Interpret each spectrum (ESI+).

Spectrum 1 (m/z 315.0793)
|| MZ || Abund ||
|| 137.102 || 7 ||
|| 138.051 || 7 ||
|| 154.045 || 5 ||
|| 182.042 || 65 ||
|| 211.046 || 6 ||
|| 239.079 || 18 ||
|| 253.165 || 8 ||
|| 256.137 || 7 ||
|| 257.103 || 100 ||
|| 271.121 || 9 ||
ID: Ion formula probably C10H16N2NaO8+. Some main peaks are unassigned, so the spectrum may be mixed. Eluted at 310 s.

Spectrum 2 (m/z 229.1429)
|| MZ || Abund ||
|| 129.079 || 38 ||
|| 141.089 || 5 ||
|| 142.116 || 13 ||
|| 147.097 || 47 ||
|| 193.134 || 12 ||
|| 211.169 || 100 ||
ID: Ion formula probably C12H21O4+. This scan alone may not settle the call. Some main peaks are unassigned, so the spectrum may be mixed. Eluted at 318 s.

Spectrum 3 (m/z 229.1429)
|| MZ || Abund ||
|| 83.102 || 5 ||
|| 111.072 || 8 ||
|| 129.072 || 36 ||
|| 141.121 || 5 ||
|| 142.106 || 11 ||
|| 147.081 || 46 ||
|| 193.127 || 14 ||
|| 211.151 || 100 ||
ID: Ion formula probably C12H21O4+. This scan alone may not settle the call. Some main peaks are unassigned, so the spectrum may be mixed. Eluted at 311 s.

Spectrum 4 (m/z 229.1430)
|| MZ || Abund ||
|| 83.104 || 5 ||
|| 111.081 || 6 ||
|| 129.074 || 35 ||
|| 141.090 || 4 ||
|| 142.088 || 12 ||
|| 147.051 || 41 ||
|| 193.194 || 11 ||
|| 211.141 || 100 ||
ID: Ion formula probably C12H21O4+. This scan alone may not settle the call. Some main peaks are unassigned, so the spectrum may be mixed. Eluted at 323 s.

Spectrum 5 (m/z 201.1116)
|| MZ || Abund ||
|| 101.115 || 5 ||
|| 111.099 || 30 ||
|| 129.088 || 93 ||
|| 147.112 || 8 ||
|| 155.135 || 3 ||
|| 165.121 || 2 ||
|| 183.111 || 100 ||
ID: Ion formula probably C10H17O4+. This scan alone may not settle the call. Some main peaks are unassigned, so the spectrum may be mixed. Eluted at 321 s.

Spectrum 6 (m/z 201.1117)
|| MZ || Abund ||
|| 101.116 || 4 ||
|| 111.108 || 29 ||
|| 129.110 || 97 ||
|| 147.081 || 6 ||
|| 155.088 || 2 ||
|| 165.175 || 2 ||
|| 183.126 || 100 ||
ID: Ion formula probably C10H17O4+. This scan alone may not settle the call. Some main peaks are unassigned, so the spectrum may be mixed. Eluted at 323 s.

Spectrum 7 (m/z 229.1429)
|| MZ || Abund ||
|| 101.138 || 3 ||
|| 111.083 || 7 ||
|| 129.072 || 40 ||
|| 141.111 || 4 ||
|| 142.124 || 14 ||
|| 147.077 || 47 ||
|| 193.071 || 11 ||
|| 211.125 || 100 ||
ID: The ion is C12H21O4+. This scan alone may not settle the call. Some main peaks are unassigned, so the spectrum may be mixed. Eluted at 319 s.

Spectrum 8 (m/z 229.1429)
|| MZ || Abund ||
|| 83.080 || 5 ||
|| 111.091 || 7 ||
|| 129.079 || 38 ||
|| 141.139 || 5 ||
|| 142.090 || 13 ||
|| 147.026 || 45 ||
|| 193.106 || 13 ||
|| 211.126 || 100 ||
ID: Ion formula probably C12H21O4+. This scan alone may not settle the call. Some main peaks are unassigned, so the spectrum may be mixed. Eluted at 313 s.

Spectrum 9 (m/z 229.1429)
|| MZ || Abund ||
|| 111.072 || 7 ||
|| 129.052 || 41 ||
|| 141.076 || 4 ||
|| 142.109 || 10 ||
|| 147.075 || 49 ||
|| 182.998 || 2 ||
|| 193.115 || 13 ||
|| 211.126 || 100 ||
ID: Ion formula probably C12H21O4+. Some main peaks are unassigned, so the spectrum may be mixed. Eluted at 329 s.

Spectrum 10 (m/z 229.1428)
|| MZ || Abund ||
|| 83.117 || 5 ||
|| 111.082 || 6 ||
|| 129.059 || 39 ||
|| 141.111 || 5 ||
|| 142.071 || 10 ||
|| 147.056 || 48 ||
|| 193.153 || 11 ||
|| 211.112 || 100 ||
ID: The ion is C12H21O4+. This scan alone may not settle the call. Some main peaks are unassigned, so the spectrum may be mixed. Eluted at 331 s.

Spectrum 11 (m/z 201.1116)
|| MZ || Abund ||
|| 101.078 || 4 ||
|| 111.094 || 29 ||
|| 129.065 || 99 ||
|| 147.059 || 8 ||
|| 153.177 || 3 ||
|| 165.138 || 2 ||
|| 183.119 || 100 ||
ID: Ion formula probably C10H17O4+. This scan alone may not settle the call. Some main peaks are unassigned, so the spectrum may be mixed. Eluted at 326 s.

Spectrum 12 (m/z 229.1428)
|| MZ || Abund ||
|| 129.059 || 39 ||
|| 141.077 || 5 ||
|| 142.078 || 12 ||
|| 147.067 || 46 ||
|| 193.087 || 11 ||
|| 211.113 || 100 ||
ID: Ion formula probably C12H21O4+. This scan alone may not settle the call. Some main peaks are unassigned, so the spectrum may be mixed. Eluted at 321 s.

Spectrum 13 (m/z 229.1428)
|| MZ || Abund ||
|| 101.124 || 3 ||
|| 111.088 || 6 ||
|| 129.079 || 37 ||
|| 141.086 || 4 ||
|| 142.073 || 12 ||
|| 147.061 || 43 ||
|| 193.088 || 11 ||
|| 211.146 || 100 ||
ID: The ion is C12H21O4+. This scan alone may not settle the call. Some main peaks are unassigned, so the spectrum may be mixed. Eluted at 316 s.

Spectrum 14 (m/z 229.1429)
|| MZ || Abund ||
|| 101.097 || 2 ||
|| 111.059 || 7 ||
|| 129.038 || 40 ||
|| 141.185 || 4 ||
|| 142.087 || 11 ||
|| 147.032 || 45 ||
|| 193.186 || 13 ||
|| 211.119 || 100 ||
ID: Ion formula probably C12H21O4+. This scan alone may not settle the call. Some main peaks are unassigned, so the spectrum may be mixed. Eluted at 324 s.

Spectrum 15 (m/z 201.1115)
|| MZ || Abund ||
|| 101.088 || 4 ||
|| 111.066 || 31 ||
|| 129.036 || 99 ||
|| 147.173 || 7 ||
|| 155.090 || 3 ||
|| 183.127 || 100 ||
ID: Ion formula probably C10H17O4+. This scan alone may not settle the call. Some main peaks are unassigned, so the spectrum may be mixed. Eluted at 328 s.

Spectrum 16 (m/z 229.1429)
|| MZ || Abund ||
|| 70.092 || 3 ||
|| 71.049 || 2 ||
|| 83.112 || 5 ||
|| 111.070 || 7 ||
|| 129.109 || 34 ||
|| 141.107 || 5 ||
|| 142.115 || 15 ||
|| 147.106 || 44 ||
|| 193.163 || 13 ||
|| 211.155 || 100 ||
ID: The ion is C12H21O4+. This scan alone may not settle the call. Some main peaks are unassigned, so the spectrum may be mixed. Eluted at 310 s.

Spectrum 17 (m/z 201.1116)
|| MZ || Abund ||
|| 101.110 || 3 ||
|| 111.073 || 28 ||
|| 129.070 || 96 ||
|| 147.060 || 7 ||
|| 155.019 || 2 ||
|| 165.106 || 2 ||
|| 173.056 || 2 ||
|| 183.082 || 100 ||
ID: Ion formula probably C10H17O4+. This scan alone may not settle the call. Some main peaks are unassigned, so the spectrum may be mixed. Eluted at 312 s.

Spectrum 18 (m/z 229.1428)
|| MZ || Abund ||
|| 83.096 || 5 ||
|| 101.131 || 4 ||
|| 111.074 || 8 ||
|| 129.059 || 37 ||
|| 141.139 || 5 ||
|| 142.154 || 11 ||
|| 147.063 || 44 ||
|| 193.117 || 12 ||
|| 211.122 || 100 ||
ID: The ion is C12H21O4+. This scan alone may not settle the call. Some main peaks are unassigned, so the spectrum may be mixed. Eluted at 332 s.

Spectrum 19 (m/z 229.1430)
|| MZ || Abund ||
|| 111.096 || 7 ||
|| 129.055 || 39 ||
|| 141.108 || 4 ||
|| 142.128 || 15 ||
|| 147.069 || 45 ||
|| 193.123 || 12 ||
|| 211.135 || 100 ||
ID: Ion formula probably C12H21O4+. Eluted at 309 s.

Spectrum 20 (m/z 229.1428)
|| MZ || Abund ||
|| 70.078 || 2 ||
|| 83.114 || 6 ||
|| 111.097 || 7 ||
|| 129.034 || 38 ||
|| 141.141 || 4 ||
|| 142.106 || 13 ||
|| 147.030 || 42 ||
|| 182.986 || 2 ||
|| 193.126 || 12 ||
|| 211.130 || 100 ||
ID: Ion formula probably C12H21O4+. This scan alone may not settle the call. Some main peaks are unassigned, so the spectrum may be mixed. Eluted at 328 s.

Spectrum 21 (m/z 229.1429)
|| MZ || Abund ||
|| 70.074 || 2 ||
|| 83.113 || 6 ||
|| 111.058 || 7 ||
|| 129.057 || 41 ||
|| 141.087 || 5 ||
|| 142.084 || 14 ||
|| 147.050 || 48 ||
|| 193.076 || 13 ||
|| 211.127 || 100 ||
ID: Ion formula probably C12H21O4+. This scan alone may not settle the call. Some main peaks are unassigned, so the spectrum may be mixed. Eluted at 312 s.

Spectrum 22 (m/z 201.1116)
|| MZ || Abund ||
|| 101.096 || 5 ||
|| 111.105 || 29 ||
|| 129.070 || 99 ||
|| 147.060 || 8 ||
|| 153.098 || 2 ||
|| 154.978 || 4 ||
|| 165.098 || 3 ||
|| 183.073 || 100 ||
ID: Ion formula probably C10H17O4+. This scan alone may not settle the call. Some main peaks are unassigned, so the spectrum may be mixed. Eluted at 327 s.

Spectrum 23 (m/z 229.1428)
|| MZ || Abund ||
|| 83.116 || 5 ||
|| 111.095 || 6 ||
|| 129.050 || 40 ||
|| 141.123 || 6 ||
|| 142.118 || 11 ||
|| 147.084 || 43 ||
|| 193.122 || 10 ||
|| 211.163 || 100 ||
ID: Ion formula probably C12H21O4+. This scan alone may not settle the call. Some main peaks are unassigned, so the spectrum may be mixed. Eluted at 326 s.

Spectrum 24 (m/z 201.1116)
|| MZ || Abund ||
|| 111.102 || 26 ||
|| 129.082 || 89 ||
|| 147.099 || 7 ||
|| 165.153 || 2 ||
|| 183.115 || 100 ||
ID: Ion formula probably C10H17O4+. This scan alone may not settle the call. Some main peaks are unassigned, so the spectrum may be mixed. Eluted at 315 s.

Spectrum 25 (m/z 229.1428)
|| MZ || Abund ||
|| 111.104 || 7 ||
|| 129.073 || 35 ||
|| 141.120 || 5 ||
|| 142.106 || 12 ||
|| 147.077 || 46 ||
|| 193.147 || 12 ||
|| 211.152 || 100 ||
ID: Ion formula probably C12H21O4+. This scan alone may not settle the call. Some main peaks are unassigned, so the spectrum may be mixed. Eluted at 327 s.

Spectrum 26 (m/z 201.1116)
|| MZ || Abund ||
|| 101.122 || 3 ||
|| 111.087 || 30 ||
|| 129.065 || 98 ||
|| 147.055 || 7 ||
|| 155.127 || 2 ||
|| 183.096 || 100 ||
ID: Ion formula probably C10H17O4+. This scan alone may not settle the call. Some main peaks are unassigned, so the spectrum may be mixed. Eluted at 331 s.

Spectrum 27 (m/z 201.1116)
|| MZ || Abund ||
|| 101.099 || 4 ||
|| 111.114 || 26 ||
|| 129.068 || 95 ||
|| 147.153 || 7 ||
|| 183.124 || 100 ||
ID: Ion formula probably C10H17O4+. This scan alone may not settle the call. Some main peaks are unassigned, so the spectrum may be mixed. Eluted at 313 s.

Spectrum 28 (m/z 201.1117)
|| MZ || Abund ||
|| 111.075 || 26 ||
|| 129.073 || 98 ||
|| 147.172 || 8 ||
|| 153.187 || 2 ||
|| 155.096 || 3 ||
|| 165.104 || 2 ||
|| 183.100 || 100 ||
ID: Ion formula probably C10H17O4+. This scan alone may not settle the call. Some main peaks are unassigned, so the spectrum may be mixed. Eluted at 320 s.

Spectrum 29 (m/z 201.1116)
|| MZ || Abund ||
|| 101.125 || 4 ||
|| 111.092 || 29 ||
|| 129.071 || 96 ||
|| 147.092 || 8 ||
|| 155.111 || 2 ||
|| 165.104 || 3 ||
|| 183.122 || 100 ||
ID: Ion formula probably C10H17O4+. This scan alone may not settle the call. Some main peaks are unassigned, so the spectrum may be mixed. Eluted at 319 s.

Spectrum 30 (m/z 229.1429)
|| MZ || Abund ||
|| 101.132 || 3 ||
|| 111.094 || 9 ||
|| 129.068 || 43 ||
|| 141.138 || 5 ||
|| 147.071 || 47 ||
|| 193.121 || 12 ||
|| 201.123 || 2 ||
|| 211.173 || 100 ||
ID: Ion formula probably C12H21O4+. This scan alone may not settle the call. Some main peaks are unassigned, so the spectrum may be mixed. Eluted at 320 s.

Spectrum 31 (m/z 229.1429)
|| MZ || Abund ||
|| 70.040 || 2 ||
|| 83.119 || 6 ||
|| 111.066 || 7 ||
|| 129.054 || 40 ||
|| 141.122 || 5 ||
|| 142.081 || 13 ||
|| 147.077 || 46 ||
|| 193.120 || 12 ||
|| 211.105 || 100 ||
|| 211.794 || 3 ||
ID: Ion formula probably C12H21O4+. This scan alone may not settle the call. Some main peaks are unassigned, so the spectrum may be mixed. Eluted at 314 s.

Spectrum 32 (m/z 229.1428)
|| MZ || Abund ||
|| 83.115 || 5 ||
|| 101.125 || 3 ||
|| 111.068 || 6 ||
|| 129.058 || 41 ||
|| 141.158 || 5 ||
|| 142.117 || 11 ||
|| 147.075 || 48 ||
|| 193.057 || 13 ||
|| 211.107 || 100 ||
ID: Ion formula probably C12H21O4+. This scan alone may not settle the call. Some main peaks are unassigned, so the spectrum may be mixed. Eluted at 322 s.

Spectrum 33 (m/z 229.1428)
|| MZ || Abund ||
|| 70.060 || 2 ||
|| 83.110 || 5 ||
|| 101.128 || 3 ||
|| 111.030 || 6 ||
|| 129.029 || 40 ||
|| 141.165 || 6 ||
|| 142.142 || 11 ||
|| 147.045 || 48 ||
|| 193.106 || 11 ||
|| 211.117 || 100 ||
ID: Ion formula probably C12H21O4+. This scan alone may not settle the call. Some main peaks are unassigned, so the spectrum may be mixed. Eluted at 330 s.

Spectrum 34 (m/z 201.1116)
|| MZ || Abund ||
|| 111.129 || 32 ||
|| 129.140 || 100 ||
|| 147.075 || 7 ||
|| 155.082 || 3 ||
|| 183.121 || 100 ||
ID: Ion formula probably C10H17O4+. This scan alone may not settle the call. Some main peaks are unassigned, so the spectrum may be mixed. Eluted at 330 s.

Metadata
Species: Homo sapiens
Acquired on: LTQ Orbitrap Velos (Thermo Scientific)
Run details: material: maternal plasma
Dataset: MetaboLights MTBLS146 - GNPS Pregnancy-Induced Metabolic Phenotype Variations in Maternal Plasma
